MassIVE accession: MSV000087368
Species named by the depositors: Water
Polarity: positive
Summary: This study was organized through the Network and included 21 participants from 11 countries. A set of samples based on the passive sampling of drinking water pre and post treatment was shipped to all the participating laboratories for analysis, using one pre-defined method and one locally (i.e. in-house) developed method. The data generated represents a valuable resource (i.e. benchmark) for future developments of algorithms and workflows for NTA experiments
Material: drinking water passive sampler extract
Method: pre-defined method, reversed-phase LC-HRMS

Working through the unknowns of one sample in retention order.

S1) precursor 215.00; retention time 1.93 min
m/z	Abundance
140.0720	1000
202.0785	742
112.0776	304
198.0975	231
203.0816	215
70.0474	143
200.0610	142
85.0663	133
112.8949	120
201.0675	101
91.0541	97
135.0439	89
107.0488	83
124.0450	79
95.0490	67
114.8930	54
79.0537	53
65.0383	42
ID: By mass alone: 107.0488 C7H7O+, 95.0490 C6H7O+, 91.0541 C7H7+.

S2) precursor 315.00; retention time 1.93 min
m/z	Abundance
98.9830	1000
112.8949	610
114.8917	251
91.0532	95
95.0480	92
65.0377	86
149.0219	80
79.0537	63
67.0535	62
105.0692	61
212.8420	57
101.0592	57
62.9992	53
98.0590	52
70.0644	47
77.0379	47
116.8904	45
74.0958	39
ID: Likely inorganic or metal-containing ion.

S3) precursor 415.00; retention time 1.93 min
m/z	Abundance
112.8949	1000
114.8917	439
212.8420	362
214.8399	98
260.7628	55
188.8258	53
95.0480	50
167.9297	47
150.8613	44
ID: Likely inorganic or metal-containing ion.
